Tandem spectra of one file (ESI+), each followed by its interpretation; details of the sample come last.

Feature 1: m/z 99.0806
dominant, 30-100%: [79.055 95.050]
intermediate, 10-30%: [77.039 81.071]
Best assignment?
Likely formula C6H10O ([M+H]+, ion C6H11O+). It comes off at 7.3 min.

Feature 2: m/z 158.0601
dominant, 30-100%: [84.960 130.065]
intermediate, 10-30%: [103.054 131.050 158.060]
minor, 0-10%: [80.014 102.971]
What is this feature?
Best ion formula, uncertain: C10H8NO+. It comes off at 7.4 min.
Fragment ions: 158.060 C10H8NO+ precursor | 131.050 C9H7O+ | 130.065 C9H8N+ | 103.054 C8H7+

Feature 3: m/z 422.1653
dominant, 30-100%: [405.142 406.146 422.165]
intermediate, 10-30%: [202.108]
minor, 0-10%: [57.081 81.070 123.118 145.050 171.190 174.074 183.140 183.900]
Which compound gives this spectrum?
Best ion formula, uncertain: C30H20N3+. A better scan would help confirm this. It comes off at 7.5 min.

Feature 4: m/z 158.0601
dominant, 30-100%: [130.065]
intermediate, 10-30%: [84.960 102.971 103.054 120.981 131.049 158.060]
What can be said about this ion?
Best ion formula, uncertain: C10H8NO+. It comes off at 7.5 min.
Fragment ions: 158.060 C10H8NO+ precursor | 131.049 C9H7O+ | 130.065 C9H8N+ | 103.054 C8H7+

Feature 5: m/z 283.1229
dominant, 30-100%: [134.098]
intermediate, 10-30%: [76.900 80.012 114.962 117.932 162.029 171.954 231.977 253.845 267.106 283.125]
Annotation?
The ion is C20H15N2+. A better scan would help confirm this. It comes off at 7.5 min.

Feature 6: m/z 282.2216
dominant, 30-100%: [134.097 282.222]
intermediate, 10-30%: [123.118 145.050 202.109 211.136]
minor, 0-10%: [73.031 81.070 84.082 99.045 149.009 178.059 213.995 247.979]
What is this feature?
Likely formula C20H27N ([M+H]+, ion C20H28N+). A better scan would help confirm this. It comes off at 7.5 min.
Fragment ions: 282.222 C20H28N+ precursor | 211.136 C15H17N+• | 134.097 C9H12N+ | 123.118 C9H15+ | 84.082 C5H10N+ | 81.070 C6H9+

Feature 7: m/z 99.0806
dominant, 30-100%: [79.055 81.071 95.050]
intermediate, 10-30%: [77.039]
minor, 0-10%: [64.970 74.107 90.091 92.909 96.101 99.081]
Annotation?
Likely formula C6H10O ([M+H]+, ion C6H11O+). It comes off at 7.6 min.

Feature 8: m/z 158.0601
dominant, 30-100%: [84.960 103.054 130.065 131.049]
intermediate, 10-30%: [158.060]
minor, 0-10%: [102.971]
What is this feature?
Best ion formula, uncertain: C10H8NO+. It comes off at 7.6 min.
Fragment ions: 158.060 C10H8NO+ precursor | 131.049 C9H7O+ | 130.065 C9H8N+ | 103.054 C8H7+

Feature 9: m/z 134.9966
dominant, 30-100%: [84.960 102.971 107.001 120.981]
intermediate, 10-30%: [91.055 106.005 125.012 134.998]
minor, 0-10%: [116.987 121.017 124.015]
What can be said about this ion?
Reads as calcium adduct ion (CaC2H7O4+). It comes off at 7.6 min.

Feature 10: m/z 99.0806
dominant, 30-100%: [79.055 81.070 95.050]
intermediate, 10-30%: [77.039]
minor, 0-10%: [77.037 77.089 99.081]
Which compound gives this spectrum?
Likely formula C6H10O ([M+H]+, ion C6H11O+). It comes off at 7.6 min.

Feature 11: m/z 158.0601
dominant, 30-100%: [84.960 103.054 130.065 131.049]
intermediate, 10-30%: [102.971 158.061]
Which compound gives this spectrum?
Best ion formula, uncertain: C10H8NO+. It comes off at 7.6 min.
Fragment ions: 158.061 C10H8NO+ precursor | 131.049 C9H7O+ | 130.065 C9H8N+ | 103.054 C8H7+

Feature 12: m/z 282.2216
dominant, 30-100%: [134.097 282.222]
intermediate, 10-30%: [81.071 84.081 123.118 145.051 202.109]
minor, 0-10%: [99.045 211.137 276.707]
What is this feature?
Likely formula C20H27N ([M+H]+, ion C20H28N+). It comes off at 7.6 min.
Fragment ions: 282.222 C20H28N+ precursor | 134.097 C9H12N+ | 123.118 C9H15+ | 84.081 C5H10N+ | 81.071 C6H9+
Chance of each structure for C20H27N [M+H]+: N-phenyl-4-(2,4,4-trimethylpentan-2-yl)aniline, CC(C)(C)CC(C)(C)c1ccc(Nc2ccccc2)cc1 (22%) | DBDPA, CC(C)(C)c1ccc(Nc2ccc(C(C)(C)C)cc2)cc1 (19%) | none of these (59%)

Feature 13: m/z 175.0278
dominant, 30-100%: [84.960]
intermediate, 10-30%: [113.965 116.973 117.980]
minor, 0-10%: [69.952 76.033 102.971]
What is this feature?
Reads as inorganic or metal-containing ion. It comes off at 7.6 min.

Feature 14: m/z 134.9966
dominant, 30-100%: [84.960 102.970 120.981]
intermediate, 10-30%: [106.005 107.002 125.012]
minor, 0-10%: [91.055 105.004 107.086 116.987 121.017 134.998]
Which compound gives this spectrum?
Reads as calcium adduct ion (CaC2H7O4+). It comes off at 7.6 min.

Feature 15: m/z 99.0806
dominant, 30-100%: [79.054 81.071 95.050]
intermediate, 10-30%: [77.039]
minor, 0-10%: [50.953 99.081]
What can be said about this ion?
Likely formula C6H10O ([M+H]+, ion C6H11O+). It comes off at 7.7 min.

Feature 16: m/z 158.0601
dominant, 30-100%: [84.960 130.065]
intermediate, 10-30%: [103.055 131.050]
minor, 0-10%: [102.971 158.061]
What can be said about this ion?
Best ion formula, uncertain: C10H8NO+. Much of the strong signal is not assigned to this ion. It comes off at 7.7 min.

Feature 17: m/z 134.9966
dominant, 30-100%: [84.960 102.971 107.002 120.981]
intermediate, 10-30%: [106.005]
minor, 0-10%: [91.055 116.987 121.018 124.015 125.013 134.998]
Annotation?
Reads as calcium adduct ion (CaC2H7O4+). It comes off at 7.7 min.

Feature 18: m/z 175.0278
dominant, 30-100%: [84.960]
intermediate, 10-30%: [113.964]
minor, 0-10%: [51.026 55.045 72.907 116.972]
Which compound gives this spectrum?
Reads as inorganic or metal-containing ion. A better scan would help confirm this. It comes off at 7.7 min.

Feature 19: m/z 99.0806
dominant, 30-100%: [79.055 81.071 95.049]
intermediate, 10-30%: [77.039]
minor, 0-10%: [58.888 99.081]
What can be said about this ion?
Likely formula C6H10O ([M+H]+, ion C6H11O+). It comes off at 7.7 min.

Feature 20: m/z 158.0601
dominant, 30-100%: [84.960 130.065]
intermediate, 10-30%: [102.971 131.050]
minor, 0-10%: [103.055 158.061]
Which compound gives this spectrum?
Best ion formula, uncertain: C10H8NO+. Much of the strong signal is not assigned to this ion. It comes off at 7.7 min.

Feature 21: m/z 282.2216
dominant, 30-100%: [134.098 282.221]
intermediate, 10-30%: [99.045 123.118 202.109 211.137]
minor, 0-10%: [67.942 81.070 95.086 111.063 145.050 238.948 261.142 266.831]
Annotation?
Likely formula C20H27N ([M+H]+, ion C20H28N+). It comes off at 7.7 min.
Fragment ions: 282.221 C20H28N+ precursor | 211.137 C15H17N+• | 134.098 C9H12N+ | 123.118 C9H15+ | 95.086 C7H11+ | 81.070 C6H9+
Chance of each structure for C20H27N [M+H]+: DBDPA, CC(C)(C)c1ccc(Nc2ccc(C(C)(C)C)cc2)cc1 (38%) | none of these (62%)

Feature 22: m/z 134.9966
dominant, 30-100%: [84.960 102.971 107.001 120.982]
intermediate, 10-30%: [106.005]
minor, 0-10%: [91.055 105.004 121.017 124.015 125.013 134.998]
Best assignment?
Reads as calcium adduct ion (CaC2H7O4+). It comes off at 7.8 min.

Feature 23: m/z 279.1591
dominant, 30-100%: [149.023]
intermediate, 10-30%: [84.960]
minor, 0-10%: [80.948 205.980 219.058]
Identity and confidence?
Likely formula C16H22O4 ([M+H]+, ion C16H23O4+). Class: Benzene and substituted derivatives. It comes off at 7.8 min.
Fragment ions: 149.023 C8H5O3+
Chance of each structure for C16H22O4 [M+H]+: Dibutyl phthalate, CCCCOC(=O)c1ccccc1C(=O)OCCCC (30%) | Diisobutyl phthalate, CC(C)COC(=O)c1ccccc1C(=O)OCC(C)C (8%) | none of these (62%)

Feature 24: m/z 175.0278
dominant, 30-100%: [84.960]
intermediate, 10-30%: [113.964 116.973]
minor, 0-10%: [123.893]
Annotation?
Reads as inorganic or metal-containing ion. A better scan would help confirm this. It comes off at 7.8 min.

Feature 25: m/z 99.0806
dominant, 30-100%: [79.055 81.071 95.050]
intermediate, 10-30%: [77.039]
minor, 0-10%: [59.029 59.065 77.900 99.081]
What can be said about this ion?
Likely formula C6H10O ([M+H]+, ion C6H11O+). It comes off at 7.8 min.

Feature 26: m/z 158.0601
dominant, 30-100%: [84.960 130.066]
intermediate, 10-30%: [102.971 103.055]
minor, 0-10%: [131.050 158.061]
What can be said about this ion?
Best ion formula, uncertain: C10H8NO+. Much of the strong signal is not assigned to this ion. It comes off at 7.8 min.

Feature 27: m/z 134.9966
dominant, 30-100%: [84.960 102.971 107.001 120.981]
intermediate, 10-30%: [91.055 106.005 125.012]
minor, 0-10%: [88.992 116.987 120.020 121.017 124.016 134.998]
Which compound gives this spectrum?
Reads as calcium adduct ion (CaC2H7O4+). It comes off at 7.8 min.

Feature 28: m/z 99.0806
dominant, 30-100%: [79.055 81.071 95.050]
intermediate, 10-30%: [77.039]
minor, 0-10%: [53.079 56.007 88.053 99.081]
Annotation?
Likely formula C6H10O ([M+H]+, ion C6H11O+). It comes off at 7.9 min.

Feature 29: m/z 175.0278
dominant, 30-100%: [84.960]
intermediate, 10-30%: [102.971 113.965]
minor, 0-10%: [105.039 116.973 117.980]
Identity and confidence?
Reads as inorganic or metal-containing ion. It comes off at 7.9 min.

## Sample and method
Mass spectrometer: Thermo Fusion
Material: metabolite standards
Run type: standard
Dataset: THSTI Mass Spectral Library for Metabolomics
